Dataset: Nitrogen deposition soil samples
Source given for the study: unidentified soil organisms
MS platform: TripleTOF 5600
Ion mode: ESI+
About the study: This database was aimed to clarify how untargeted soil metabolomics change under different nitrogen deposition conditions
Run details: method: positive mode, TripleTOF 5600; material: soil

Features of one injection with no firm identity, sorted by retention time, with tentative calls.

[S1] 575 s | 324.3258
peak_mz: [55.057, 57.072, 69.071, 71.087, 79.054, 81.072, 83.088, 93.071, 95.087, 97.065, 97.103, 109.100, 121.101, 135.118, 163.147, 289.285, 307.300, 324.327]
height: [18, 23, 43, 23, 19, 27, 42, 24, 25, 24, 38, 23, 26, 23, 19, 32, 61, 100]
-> Neutral losses: NH3 to 307.300. Probably FA 21:1 amide, C21H41NO, as [M+H]+.

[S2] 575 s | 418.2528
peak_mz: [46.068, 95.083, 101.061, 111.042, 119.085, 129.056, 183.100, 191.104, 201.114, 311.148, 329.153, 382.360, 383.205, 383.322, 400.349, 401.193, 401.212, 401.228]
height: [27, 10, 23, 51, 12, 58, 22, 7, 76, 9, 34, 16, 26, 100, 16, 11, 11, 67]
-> Neutral losses: NH3 to 401.228. Formula: undetermined. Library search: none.

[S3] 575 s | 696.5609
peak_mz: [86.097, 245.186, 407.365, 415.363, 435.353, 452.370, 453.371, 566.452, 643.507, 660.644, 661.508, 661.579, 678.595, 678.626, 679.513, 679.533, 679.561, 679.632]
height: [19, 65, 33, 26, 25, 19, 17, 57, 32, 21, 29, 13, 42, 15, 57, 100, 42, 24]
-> Neutral losses: NH3 to 679.533. Best ion formula, uncertain: C38H74N5O6+. This scan alone may not settle the call.

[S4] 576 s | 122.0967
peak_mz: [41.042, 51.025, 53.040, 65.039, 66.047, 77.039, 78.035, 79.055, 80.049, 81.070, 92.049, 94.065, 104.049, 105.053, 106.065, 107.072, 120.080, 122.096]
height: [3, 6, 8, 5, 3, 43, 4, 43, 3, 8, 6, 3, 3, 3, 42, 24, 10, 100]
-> Neutral losses: C2H7N to 77.039. Likely formula C8H11N ([M+H]+, ion C8H12N+).
Possible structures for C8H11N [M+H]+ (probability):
- 0.21 2,4,6-Trimethylpyridine, Cc1cc(C)nc(C)c1
- 0.04 3,5-Xylidine, Cc1cc(C)cc(N)c1
- 0.03 2,3-Xylidine, Cc1cccc(N)c1C
- 0.03 2,4-Dimethylaniline, Cc1ccc(N)c(C)c1
- 0.69 not listed

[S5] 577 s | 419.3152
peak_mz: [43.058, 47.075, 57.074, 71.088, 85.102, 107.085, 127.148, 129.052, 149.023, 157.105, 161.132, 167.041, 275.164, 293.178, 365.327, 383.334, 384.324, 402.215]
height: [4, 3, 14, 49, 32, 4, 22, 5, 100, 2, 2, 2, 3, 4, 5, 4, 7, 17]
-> Likely formula C26H42O4 ([M+H]+, ion C26H43O4+). This scan alone may not settle the call.
Possible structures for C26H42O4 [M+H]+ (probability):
- 0.23 Diisononyl phthalate, CC(C)CCCCCCOC(=O)c1ccccc1C(=O)OCCCCCCC(C)C
- 0.07 Bis(3,5,5-trimethylhexyl) phthalate, CC(CCOC(=O)c1ccccc1C(=O)OCCC(C)CC(C)(C)C)CC(C)(C)C
- 0.03 Octyl decyl phthalate, CCCCCCCCCCOC(=O)c1ccccc1C(=O)OCCCCCCCC
- 0.67 not listed

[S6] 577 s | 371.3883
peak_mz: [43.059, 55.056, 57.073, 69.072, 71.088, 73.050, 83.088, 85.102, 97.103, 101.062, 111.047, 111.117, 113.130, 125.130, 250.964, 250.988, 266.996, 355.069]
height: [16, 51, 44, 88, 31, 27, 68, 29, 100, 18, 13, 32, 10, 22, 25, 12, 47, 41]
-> Ion formula C24H51O2+; adduct and structure open. This scan alone may not settle the call. Some main peaks are unassigned, so the spectrum may be mixed.

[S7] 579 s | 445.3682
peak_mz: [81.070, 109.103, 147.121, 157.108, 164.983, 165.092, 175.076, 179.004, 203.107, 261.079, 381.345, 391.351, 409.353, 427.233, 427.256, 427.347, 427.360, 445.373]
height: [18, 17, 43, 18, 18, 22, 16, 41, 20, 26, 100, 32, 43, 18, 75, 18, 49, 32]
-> Neutral losses: H2O to 427.360. Best ion formula, uncertain: C29H49O3+. Some main peaks are unassigned, so the spectrum may be mixed.

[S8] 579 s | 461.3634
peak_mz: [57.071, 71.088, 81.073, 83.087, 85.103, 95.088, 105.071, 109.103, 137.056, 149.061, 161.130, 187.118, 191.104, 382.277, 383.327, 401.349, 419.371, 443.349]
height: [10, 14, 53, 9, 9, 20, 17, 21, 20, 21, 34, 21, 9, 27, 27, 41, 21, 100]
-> Best ion formula, uncertain: C29H49O4+.

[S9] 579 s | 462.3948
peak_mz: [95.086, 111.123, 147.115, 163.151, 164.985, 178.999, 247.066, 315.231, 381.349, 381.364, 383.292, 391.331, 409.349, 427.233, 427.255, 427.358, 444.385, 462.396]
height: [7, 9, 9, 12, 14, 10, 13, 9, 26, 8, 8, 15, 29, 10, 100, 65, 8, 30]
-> Neutral losses: H2O + NH3 to 427.358. Best ion formula, uncertain: C29H52NO3+. This ion alone may not settle the call.

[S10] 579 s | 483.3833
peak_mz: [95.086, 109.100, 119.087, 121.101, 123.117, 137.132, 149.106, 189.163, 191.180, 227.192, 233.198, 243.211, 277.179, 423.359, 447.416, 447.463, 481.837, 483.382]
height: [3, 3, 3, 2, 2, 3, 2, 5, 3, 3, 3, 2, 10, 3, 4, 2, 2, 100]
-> Best ion formula, uncertain: C32H51O3+.
Possible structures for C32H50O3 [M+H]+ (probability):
- 0.09 CC(=O)OC1CCC2(C)C(CCC3(C)C2CCC2C4=C(C(C)C)CCC4(C=O)CCC23C)C1(C)C
- 0.07 Marsformoxide B, CC(=O)OC1CCC2(C)C3C4OC4C4(C)C(=CCC5(C)CCC(C)(C)CC54)C3(C)CCC2C1(C)C
- 0.06 CC(=O)OC1CCC2(C)C(CCC3(C)C2C(=O)C=C2C4C(C)C(C)CCC4(C)CCC23C)C1(C)C
- 0.78 not listed

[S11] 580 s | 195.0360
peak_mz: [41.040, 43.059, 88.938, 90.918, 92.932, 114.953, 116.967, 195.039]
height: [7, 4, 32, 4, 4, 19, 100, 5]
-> Likely inorganic or metal-containing ion.

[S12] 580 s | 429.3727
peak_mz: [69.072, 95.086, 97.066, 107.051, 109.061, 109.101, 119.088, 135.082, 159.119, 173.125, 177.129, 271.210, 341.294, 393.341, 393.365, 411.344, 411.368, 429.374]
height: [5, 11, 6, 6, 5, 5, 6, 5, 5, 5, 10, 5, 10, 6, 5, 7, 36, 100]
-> Best ion formula, uncertain: C29H49O2+.

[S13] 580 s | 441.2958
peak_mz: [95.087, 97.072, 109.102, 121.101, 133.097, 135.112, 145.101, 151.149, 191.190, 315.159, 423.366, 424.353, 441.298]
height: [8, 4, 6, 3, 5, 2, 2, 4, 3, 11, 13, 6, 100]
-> Fragments with one fitting formula: 151.149 C11H19+, 135.112 C5H15N2O2+, 133.097 C5H13N2O2+, 109.102 C8H13+, 95.087 C7H11+. Formula: undetermined. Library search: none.

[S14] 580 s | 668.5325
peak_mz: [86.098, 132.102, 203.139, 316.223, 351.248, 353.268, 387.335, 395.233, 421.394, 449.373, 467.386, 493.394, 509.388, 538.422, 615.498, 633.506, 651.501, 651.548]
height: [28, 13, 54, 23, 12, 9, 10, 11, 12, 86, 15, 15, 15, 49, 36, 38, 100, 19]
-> Likely formula C36H66N4O6 ([M+NH4]+, ion C36H70N5O6+).

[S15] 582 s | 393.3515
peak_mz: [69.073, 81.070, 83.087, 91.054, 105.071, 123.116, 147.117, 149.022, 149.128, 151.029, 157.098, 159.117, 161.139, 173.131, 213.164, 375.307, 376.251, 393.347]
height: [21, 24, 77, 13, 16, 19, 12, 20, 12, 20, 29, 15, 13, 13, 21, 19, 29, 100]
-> Fragments with one fitting formula: 161.139 C6H17N4O+, 83.087 C6H11+, 81.070 C6H9+. Formula: undetermined. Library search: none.

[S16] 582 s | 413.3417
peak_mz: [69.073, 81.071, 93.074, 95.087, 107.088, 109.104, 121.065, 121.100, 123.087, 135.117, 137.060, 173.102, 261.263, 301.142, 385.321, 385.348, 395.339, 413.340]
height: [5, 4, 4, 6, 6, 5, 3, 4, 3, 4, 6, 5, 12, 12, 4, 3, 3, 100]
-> Neutral losses: CO to 385.348. Best ion formula, uncertain: C28H45O2+.

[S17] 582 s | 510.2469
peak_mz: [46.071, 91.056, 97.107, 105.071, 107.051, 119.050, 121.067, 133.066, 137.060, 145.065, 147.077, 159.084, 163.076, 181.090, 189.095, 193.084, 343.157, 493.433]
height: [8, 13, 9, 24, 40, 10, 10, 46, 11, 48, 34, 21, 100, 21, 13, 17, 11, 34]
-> Best ion formula, uncertain: C29H36NO7+.

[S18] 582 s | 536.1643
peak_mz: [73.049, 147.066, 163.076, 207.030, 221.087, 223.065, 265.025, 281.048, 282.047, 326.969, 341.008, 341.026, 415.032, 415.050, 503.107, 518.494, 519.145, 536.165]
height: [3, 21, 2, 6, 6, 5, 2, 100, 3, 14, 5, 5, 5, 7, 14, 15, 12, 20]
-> Likely siloxane background ion.

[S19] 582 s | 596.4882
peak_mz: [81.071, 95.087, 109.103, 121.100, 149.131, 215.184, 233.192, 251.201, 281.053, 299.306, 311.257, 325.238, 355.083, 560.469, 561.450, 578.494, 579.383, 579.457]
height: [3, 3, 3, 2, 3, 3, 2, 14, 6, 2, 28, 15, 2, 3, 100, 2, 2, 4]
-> Neutral losses: H2O + NH3 to 561.450. Best ion formula, uncertain: C35H66NO6+.

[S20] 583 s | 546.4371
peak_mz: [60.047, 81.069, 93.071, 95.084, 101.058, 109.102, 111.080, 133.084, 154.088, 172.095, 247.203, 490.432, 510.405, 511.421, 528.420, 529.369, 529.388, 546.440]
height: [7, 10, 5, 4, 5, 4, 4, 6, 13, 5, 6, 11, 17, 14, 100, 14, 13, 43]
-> Peaks explained: 154.088 C8H12NO2+, 93.071 C7H9+, 81.069 C6H9+. Best ion formula, uncertain: C30H60NO7+.

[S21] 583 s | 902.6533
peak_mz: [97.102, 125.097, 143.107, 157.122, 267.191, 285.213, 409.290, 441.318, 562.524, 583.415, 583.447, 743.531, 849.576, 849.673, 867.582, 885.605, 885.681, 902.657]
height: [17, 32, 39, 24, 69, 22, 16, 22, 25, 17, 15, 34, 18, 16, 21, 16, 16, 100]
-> Fragments with one fitting formula: 97.102 C7H13+. Formula: undetermined. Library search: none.

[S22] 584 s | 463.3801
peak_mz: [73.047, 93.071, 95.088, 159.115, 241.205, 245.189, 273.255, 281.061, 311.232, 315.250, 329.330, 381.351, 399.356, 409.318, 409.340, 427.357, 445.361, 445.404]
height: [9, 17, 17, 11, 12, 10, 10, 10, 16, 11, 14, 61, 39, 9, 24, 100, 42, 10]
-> Neutral losses: 2 H2O to 427.357. Best ion formula, uncertain: C29H51O4+.

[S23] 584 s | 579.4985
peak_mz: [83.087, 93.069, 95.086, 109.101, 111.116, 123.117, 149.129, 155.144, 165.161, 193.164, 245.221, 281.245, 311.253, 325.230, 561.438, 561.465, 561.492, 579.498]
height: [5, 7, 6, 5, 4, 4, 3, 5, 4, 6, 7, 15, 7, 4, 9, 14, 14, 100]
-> Neutral losses: H2O to 561.492. Best ion formula, uncertain: C36H67O5+.

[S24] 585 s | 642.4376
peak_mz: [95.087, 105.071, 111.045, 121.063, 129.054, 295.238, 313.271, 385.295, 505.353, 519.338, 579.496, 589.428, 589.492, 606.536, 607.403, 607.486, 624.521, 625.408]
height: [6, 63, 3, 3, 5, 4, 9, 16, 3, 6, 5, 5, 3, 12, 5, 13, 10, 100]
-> Neutral losses: NH3 to 625.408. Fragments with one fitting formula: 105.071 C8H9+, 95.087 C7H11+. Formula: undetermined. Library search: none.

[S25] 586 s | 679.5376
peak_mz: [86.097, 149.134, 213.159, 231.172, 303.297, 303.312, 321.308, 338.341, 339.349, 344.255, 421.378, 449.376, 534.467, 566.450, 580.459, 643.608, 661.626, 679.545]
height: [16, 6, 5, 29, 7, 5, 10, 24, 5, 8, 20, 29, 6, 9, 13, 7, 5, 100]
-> Likely formula C38H70N4O6 ([M+H]+, ion C38H71N4O6+).
